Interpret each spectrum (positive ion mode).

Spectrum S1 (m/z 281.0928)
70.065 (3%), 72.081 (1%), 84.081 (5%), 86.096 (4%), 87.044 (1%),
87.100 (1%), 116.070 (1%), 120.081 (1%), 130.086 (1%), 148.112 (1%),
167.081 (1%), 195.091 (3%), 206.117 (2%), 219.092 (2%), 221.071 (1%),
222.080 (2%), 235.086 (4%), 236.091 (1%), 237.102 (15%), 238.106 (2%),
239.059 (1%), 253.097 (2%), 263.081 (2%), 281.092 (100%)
Precursor loses CO to 253.097, CO2 to 237.102, CH2O2 to 235.086, C3H2O3 to 195.091. C16H13N2O3+; most likely C16H12N2O3 as [M+H]+. No structure assigned. (p = 0.76). tR 2.3 min.

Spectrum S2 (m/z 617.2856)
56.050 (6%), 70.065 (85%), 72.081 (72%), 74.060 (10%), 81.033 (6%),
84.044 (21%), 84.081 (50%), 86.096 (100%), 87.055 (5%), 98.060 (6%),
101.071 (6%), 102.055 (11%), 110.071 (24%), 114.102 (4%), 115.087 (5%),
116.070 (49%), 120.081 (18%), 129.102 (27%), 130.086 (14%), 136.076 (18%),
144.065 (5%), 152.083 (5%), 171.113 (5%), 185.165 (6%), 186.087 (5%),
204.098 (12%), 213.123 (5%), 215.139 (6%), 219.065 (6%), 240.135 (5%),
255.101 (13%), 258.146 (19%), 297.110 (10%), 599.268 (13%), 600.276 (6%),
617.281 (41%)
Fragments with one fitting formula: 116.070 C5H10NO2+, 102.055 C4H8NO2+, 86.096 C5H12N+, 84.081 C5H10N+, 84.044 C4H6NO+, 74.060 C3H8NO+, 72.081 C4H10N+, 70.065 C4H8N+. Commonly read as 86.096 (leucine or isoleucine immonium), 84.081 (lysine or pipecolate immonium), 84.044 (glutamate or glutamine fragment), though other structures fit. tR 2.3 min.

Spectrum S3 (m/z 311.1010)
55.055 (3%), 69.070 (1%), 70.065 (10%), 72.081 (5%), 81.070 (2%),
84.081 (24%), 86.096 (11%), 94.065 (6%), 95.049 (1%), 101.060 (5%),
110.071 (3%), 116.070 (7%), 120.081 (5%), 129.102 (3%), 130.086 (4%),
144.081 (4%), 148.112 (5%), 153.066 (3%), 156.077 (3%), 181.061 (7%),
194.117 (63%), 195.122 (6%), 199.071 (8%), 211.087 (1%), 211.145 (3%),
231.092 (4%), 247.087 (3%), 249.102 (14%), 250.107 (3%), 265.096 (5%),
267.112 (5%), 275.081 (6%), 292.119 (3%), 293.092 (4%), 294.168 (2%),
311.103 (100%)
Precursor loses 2 H2O to 275.081. Fragments with one fitting formula: 148.112 C10H14N+, 144.081 C10H10N+, 116.070 C5H10NO2+, 94.065 C6H8N+, 86.096 C5H12N+, 84.081 C5H10N+, 72.081 C4H10N+, 70.065 C4H8N+. Commonly read as 86.096 (leucine or isoleucine immonium), 84.081 (lysine or pipecolate immonium), 70.065 (proline immonium), though other structures fit. tR 2.3 min.

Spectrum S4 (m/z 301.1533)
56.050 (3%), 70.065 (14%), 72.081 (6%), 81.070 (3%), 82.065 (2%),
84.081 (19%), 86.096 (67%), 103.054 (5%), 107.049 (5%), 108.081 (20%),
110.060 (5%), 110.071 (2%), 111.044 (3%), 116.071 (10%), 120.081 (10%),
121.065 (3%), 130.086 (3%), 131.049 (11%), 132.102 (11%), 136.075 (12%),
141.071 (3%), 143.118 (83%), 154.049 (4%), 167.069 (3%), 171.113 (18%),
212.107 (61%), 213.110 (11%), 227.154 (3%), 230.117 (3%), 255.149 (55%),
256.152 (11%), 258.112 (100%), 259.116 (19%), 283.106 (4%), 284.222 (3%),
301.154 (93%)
Precursor loses CH2O2 to 255.149. Fragment formulas: 258.112 C15H16NO3+, 143.118 C7H15N2O+. C17H21N2O3+; most likely C17H20N2O3 as [M+H]+. No structure assigned. (p = 0.79). tR 2.3 min.

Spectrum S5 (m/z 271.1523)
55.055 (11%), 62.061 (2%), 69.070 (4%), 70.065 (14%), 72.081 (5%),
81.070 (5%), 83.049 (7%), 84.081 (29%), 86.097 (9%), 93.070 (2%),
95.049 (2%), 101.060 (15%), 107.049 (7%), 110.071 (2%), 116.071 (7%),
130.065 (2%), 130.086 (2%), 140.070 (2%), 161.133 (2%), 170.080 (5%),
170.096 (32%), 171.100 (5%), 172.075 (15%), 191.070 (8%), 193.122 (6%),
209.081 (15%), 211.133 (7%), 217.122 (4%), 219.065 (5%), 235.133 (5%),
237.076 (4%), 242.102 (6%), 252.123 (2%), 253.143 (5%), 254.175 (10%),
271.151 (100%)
Precursor loses H2O to 253.143, 2 H2O to 235.133, C2H4O2 to 211.133. Fragments with one fitting formula: 161.133 C12H17+, 86.097 C5H12N+, 84.081 C5H10N+, 81.070 C6H9+, 72.081 C4H10N+, 70.065 C4H8N+, 69.070 C5H9+, 55.055 C4H7+. Commonly read as 86.097 (leucine or isoleucine immonium), 84.081 (lysine or pipecolate immonium), 70.065 (proline immonium), though other structures fit. tR 2.3 min.

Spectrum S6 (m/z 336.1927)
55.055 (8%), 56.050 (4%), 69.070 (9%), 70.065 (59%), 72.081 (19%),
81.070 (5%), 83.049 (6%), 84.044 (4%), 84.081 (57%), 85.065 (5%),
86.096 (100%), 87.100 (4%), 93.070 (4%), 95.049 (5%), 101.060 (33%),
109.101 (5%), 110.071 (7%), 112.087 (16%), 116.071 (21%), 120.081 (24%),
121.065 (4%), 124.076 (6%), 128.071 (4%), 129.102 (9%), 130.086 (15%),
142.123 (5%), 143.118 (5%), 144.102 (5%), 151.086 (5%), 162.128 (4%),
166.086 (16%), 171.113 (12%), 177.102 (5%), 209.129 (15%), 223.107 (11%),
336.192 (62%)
Fragment formulas: 86.096 C5H12N+, 70.065 C4H8N+. C17H26N3O4+; most likely C17H25N3O4 as [M+H]+. No structure assigned. (p = 0.83). tR 2.3 min.
Candidates for C17H25N3O4 [M+H]+, with the chance of each: Gly-Leu-Phe, CC(C)CC(NC(=O)CN)C(=O)NC(Cc1ccccc1)C(=O)O 4% | Ile-Gly-Phe, CCC(C)C(N)C(=O)NCC(=O)NC(Cc1ccccc1)C(=O)O 4% | Leu-Gly-Phe, CC(C)CC(N)C(=O)NCC(=O)NC(Cc1ccccc1)C(=O)O 3% | none of these 89%

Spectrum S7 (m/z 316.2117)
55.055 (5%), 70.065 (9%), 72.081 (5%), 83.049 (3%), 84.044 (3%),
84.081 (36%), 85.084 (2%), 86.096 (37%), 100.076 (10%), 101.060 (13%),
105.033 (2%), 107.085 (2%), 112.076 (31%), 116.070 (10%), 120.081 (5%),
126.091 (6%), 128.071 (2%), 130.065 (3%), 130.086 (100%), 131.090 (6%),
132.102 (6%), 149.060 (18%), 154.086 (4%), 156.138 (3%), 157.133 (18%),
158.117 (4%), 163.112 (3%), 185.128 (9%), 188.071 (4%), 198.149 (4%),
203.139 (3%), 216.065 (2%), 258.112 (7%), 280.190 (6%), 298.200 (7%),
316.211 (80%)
Ion formula C16H30NO5+; adduct and structure open. A better scan would help confirm this. (p = 0.92). tR 2.3 min.

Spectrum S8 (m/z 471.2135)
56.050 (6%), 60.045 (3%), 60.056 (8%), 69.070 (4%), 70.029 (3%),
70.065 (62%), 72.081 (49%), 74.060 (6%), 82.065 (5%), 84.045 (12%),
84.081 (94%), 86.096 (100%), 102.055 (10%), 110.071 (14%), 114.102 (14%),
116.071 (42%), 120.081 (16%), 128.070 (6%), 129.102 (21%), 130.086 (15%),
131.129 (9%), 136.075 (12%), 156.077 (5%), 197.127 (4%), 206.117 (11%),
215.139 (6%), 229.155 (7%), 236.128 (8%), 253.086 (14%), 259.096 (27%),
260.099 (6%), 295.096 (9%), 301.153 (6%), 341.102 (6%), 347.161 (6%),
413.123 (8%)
Fragments with one fitting formula: 131.129 C5H15N4+, 116.071 C5H10NO2+, 102.055 C4H8NO2+, 86.096 C5H12N+, 84.081 C5H10N+, 84.045 C4H6NO+, 72.081 C4H10N+, 70.065 C4H8N+. Commonly read as 86.096 (leucine or isoleucine immonium), 84.081 (lysine or pipecolate immonium), 70.065 (proline immonium), though other structures fit. tR 2.3 min.

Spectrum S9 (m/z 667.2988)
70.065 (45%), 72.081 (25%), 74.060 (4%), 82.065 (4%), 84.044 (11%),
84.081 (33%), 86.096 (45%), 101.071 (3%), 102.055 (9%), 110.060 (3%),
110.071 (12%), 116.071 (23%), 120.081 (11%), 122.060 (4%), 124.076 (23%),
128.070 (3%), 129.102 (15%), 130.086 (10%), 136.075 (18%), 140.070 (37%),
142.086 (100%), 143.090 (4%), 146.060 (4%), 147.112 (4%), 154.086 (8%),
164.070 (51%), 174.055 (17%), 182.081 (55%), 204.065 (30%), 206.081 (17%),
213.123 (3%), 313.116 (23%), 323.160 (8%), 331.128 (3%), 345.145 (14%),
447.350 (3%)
Ion formula probably C34H43N4O10+. (p = 0.59). tR 2.3 min.

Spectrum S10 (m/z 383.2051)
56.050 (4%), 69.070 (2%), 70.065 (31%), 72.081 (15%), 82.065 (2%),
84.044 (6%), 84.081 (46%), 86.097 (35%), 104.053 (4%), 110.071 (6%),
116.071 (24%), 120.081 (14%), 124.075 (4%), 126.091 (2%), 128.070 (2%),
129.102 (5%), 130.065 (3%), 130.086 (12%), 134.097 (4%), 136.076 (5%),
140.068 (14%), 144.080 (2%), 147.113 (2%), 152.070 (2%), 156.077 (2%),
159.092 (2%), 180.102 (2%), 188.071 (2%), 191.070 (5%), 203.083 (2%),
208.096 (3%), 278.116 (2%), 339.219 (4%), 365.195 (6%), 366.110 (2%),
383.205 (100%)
Precursor loses H2O to 365.195. Fragments with one fitting formula: 134.097 C9H12N+, 116.071 C5H10NO2+, 86.097 C5H12N+, 84.081 C5H10N+, 84.044 C4H6NO+, 72.081 C4H10N+, 70.065 C4H8N+, 56.050 C3H6N+. Commonly read as 86.097 (leucine or isoleucine immonium), 84.081 (lysine or pipecolate immonium), 70.065 (proline immonium), though other structures fit. tR 2.4 min.

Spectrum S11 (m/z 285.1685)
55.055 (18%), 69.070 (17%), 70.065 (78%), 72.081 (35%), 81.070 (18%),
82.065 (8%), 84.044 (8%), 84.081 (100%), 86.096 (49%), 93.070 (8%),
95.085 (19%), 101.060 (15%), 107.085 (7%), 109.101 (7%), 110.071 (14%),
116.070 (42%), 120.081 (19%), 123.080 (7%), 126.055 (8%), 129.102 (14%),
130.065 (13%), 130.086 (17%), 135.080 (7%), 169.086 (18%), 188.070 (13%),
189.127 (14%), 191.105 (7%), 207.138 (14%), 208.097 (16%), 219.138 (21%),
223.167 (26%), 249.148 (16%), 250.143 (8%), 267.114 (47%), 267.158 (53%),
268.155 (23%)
Precursor loses H2O to 267.158, 2 H2O to 249.148. Fragments with one fitting formula: 95.085 C7H11+, 86.096 C5H12N+, 84.081 C5H10N+, 81.070 C6H9+, 72.081 C4H10N+, 70.065 C4H8N+, 69.070 C5H9+, 55.055 C4H7+. Commonly read as 86.096 (leucine or isoleucine immonium), 84.081 (lysine or pipecolate immonium), 70.065 (proline immonium), though other structures fit. tR 2.4 min.

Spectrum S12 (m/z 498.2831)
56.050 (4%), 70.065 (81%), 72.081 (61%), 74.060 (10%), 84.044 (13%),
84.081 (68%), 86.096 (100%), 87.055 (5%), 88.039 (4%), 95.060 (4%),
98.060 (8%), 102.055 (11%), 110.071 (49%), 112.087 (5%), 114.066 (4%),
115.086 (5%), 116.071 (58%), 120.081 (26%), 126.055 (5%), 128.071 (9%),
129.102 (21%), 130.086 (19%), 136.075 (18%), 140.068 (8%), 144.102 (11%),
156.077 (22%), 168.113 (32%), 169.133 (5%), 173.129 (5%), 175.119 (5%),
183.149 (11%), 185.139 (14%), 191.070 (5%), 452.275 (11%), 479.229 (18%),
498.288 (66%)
Fragments with one fitting formula: 116.071 C5H10NO2+, 102.055 C4H8NO2+, 86.096 C5H12N+, 84.081 C5H10N+, 84.044 C4H6NO+, 74.060 C3H8NO+, 72.081 C4H10N+, 70.065 C4H8N+. Commonly read as 86.096 (leucine or isoleucine immonium), 84.081 (lysine or pipecolate immonium), 70.065 (proline immonium), though other structures fit. Tentative formulas, best first: C24H40N3O8+ 0.11. tR 2.4 min.

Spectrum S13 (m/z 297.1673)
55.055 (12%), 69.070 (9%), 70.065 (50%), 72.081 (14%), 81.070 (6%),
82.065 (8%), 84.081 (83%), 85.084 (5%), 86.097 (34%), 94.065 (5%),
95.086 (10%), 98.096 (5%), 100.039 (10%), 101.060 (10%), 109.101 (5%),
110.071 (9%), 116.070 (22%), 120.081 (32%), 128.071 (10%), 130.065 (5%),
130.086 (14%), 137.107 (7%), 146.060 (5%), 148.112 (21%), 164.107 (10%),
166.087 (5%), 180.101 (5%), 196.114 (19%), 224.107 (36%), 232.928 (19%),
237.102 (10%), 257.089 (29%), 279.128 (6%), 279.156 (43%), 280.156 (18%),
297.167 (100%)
Precursor loses H2O to 279.156. Fragments with one fitting formula: 148.112 C10H14N+, 116.070 C5H10NO2+, 95.086 C7H11+, 86.097 C5H12N+, 84.081 C5H10N+, 72.081 C4H10N+, 70.065 C4H8N+, 55.055 C4H7+. Commonly read as 86.097 (leucine or isoleucine immonium), 84.081 (lysine or pipecolate immonium), 70.065 (proline immonium), though other structures fit. Tentative formulas, best first: C11H25N2O7+ 0.30. tR 2.4 min.

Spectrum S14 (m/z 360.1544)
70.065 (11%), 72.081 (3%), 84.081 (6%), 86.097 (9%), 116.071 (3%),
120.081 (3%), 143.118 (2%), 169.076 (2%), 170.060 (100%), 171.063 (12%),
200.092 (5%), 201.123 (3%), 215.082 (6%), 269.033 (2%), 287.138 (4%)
Ion formula probably C18H22N3O5+. Another ion of the same compound would help confirm this. (p = 0.71). tR 2.4 min.

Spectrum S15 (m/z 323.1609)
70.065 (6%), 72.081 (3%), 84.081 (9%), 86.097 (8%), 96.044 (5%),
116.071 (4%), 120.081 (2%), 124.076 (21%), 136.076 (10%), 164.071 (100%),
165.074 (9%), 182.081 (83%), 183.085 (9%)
Assigned ions: 182.081 C9H12NO3+, 164.071 C9H10NO2+, 124.076 C7H10NO+. Ion formula probably C16H23N2O5+. (p = 0.51). tR 2.4 min.

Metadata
Sample origin: Mus musculus
Acquired on: Q Exactive
Preparation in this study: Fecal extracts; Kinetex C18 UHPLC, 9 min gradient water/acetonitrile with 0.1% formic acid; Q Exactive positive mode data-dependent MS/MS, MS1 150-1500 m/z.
Material: feces
Strain: C57BL/6N
Method: C18 UHPLC, Q Exactive, positive mode
Dataset: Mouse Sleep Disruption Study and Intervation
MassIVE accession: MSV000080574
